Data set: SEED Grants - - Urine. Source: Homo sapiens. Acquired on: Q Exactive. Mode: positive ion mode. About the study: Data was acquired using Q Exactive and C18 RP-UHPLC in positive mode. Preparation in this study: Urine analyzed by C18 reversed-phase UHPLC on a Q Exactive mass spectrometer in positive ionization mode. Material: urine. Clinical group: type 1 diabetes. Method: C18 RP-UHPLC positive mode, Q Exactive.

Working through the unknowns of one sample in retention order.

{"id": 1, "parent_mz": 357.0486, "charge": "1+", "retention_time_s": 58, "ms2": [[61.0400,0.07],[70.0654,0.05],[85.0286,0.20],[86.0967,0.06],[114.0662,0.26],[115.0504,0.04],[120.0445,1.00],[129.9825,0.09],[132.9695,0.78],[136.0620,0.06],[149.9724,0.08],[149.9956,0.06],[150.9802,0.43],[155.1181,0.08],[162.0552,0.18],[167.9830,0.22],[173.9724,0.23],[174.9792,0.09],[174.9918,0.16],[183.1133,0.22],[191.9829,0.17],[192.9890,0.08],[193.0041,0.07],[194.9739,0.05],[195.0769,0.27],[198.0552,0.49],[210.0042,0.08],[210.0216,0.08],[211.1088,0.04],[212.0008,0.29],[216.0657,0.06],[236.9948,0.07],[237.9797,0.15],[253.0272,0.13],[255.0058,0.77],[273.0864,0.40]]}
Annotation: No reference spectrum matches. Formula: undetermined. Small ions: 155.1181 C8H15N2O+, 114.0662 C4H8N3O+, 86.0967 C5H12N+, 85.0286 C4H5O2+, 70.0654 C4H8N+.

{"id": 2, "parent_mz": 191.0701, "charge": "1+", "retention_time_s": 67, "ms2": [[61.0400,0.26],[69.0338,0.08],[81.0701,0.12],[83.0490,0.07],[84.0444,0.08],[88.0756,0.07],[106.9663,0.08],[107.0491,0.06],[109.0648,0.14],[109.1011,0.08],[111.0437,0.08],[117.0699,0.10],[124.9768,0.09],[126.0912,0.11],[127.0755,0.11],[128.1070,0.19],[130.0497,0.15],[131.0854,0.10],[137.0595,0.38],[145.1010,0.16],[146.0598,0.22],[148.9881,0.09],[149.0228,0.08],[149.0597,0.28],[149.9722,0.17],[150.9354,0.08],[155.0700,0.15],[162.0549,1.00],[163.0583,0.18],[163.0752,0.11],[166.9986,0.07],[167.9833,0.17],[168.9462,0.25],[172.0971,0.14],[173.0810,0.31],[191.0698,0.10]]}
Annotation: Best ion formula, uncertain: C11H11O3+. Much of the strong signal is not assigned to this ion.

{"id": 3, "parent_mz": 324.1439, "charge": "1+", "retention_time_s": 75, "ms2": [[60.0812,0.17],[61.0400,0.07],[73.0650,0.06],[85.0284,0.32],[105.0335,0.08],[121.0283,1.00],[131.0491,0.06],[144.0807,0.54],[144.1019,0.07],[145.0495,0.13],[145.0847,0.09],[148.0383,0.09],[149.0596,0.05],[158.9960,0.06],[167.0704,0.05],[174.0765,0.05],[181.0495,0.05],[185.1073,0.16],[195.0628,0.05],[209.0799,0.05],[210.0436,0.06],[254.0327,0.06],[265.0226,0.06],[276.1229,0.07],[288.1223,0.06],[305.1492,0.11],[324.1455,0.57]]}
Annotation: Likely formula C16H21NO6 ([M+H]+, ion C16H22NO6+).
Assigned peaks: 60.0812: C3H10N+; 73.0650: C4H9O+; 85.0284: C4H5O2+; 105.0335: C7H5O+; 121.0283: C7H5O2+; 131.0491: C9H7O+ (C7H15NO5 lost); 144.0807: C10H10N+ (C6H12O6 lost); 144.1019: C7H14NO2+ (C9H8O4 lost); 145.0495: C6H9O4+ (C10H13NO2 lost); 148.0383: C8H6NO2+ (C8H16O4 lost); 149.0596: C9H9O2+ (C7H13NO4 lost); 167.0704: C9H11O3+ (C7H11NO3 lost); 174.0765: C7H12NO4+ (C9H10O2 lost); 181.0495: C9H9O4+ (C7H13NO2 lost); 209.0799: C11H13O4+ (C5H9NO2 lost); 276.1229: C15H18NO4+ (CH4O2 lost); 288.1223: C16H18NO4+ (2 H2O lost); 324.1455: precursor
